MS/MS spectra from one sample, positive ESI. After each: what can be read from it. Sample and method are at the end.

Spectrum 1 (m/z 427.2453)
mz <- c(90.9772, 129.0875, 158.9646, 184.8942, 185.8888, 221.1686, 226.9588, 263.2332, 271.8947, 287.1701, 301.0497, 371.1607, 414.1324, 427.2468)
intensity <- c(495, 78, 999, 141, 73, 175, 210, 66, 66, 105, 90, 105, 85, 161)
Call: Best ion formula, uncertain: C24H36NaO5+. A better scan would help confirm this. Some main peaks are unassigned, so the spectrum may be mixed. Observed at 413 s.

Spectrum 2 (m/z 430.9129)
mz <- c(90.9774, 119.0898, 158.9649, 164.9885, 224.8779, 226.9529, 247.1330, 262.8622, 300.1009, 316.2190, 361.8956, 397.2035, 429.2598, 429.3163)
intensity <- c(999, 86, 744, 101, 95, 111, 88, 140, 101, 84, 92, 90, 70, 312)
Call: Reads as inorganic or metal-containing ion. A better scan would help confirm this. Estimated probability 0.78. Observed at 407 s.

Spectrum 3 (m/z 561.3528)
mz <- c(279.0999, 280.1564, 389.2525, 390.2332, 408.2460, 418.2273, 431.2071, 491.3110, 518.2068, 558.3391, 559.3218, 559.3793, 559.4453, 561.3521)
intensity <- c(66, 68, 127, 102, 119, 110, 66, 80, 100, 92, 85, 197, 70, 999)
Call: Best ion formula, uncertain: C29H50N2NaO7+. A better scan would help confirm this. Observed at 411 s.

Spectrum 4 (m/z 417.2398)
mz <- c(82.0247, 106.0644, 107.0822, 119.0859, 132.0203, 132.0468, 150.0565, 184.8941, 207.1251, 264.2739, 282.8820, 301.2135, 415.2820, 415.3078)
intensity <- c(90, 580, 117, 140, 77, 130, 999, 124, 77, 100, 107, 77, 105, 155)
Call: Best ion formula, uncertain: C23H33N2O5+. A better scan would help confirm this. Some main peaks are unassigned, so the spectrum may be mixed. Observed at 395 s.

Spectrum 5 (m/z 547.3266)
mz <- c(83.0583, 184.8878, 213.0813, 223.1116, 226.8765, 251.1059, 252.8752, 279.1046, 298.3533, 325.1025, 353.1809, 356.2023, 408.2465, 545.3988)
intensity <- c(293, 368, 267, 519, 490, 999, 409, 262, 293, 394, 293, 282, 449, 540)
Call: Best ion formula, uncertain: C31H47O8+. This ion alone may not settle the call. Some main peaks are unassigned, so the spectrum may be mixed. Observed at 412 s.

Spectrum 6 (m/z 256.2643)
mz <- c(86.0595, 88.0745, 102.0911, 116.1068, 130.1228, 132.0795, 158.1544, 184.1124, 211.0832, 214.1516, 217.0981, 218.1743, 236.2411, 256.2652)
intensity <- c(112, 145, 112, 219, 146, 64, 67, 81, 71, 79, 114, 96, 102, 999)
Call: C16H34NO+; most likely C16H33NO as [M+H]+. No structure assigned. Observed at 414 s.

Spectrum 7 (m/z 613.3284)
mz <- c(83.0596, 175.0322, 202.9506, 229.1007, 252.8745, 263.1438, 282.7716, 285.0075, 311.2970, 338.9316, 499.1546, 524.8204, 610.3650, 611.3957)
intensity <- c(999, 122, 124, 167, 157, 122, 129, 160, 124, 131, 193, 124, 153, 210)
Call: Best ion formula, uncertain: C34H37N12+. A better scan would help confirm this. Some main peaks are unassigned, so the spectrum may be mixed. Observed at 414 s.

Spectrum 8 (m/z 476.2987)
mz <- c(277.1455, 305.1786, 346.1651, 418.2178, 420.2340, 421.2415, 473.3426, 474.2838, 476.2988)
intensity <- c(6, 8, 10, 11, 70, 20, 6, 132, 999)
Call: Best ion formula, uncertain: C25H43NNaO6+. A better scan would help confirm this. Observed at 409 s.

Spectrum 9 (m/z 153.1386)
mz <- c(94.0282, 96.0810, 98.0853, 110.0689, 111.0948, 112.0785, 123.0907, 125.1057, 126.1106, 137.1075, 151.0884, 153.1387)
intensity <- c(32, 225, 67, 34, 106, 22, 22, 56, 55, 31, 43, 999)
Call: Ion formula C9H17N2+; adduct and structure open. A better scan would help confirm this. Observed at 405 s.

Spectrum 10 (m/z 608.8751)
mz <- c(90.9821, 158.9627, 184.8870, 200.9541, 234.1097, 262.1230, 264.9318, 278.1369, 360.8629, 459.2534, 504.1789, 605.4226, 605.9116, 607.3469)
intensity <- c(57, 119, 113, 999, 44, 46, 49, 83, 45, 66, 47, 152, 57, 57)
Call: Reads as inorganic or metal-containing ion. A better scan would help confirm this. Estimated probability 0.74. Observed at 413 s.

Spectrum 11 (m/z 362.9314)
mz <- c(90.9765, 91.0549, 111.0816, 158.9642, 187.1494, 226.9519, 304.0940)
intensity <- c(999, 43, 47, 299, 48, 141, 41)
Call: Probably not a sample metabolite as such: salt cluster ion, C2H9O10SNa6+. Estimated probability 0.97. Observed at 416 s.

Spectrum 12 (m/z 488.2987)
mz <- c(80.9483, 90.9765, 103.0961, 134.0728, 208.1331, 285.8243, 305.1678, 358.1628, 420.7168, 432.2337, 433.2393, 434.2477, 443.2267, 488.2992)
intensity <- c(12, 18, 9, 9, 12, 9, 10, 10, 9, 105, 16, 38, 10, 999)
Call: Best ion formula, uncertain: C26H43NNaO6+. Estimated probability 0.80. Observed at 413 s.
Peak formulas, by exact mass: 208.1331 C12H18NO2+; 358.1628 C18H25NNaO5+; 432.2337 C22H35NNaO6+; 488.2992 C26H43NNaO6+ precursor

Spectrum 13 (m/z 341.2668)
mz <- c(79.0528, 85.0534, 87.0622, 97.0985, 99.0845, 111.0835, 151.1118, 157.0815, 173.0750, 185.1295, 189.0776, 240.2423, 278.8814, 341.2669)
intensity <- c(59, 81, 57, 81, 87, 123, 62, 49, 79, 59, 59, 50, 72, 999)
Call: Best ion formula, uncertain: C20H37O4+. A better scan would help confirm this. Observed at 400 s.

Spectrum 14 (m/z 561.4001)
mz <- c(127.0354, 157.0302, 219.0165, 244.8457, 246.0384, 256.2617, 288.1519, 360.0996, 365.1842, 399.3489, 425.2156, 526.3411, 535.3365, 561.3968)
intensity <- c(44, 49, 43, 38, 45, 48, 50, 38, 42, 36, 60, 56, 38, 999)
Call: Best ion formula, uncertain: C28H58NaO9+. A better scan would help confirm this. Observed at 403 s.

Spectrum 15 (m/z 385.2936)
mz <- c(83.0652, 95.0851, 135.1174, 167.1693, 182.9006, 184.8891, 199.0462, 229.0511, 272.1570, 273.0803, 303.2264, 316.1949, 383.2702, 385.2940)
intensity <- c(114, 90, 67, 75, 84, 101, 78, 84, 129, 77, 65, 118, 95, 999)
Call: Reads as siloxane background ion. A better scan would help confirm this. Estimated probability 0.91. Observed at 399 s.

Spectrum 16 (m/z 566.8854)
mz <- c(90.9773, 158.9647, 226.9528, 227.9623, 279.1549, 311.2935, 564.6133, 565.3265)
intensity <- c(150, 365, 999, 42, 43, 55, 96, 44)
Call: Reads as inorganic or metal-containing ion. Estimated probability 0.80. Observed at 419 s.

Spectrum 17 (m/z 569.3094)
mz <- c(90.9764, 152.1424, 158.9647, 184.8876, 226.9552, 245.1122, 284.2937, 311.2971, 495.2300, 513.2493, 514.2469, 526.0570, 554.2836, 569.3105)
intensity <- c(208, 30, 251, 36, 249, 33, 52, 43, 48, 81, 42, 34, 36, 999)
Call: Best ion formula, uncertain: C31H46NaO8+. A better scan would help confirm this. Observed at 411 s.

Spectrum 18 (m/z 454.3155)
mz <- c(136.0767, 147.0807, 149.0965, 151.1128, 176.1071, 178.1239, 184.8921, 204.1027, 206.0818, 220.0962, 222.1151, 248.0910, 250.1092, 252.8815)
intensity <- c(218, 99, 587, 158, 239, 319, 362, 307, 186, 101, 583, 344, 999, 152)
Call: Small ions: 149.0965 C10H13O+. No confident formula. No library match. Observed at 410 s.

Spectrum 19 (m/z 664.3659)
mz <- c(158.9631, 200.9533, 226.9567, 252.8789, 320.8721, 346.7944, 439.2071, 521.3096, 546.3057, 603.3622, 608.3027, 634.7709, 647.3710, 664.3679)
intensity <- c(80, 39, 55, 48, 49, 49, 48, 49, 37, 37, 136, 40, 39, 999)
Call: Losses from the precursor: C4H8 to 608.3027. No confident formula. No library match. Observed at 406 s.

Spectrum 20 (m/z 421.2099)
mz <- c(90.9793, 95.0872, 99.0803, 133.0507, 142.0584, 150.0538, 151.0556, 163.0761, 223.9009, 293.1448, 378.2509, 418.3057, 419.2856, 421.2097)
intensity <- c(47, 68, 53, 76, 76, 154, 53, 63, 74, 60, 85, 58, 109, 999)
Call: Best ion formula, uncertain: C23H30N2NaO4+. A better scan would help confirm this. Observed at 394 s.

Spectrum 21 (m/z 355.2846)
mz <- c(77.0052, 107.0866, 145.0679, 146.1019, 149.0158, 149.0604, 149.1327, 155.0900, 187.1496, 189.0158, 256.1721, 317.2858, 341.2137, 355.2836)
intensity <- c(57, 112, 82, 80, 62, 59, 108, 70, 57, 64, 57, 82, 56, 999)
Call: Best ion formula, uncertain: C21H39O4+. Observed at 402 s.

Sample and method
Organism or sample type: Cutibacterium acnes
Mass spectrometer: maXis
Method: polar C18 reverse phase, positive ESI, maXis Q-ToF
Time: 72 h anaerobic incubation
Medium: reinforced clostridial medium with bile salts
Material: bacterial culture
Strain: Propionibacterium acnes HL002PA2
Extract: methanol
Dataset: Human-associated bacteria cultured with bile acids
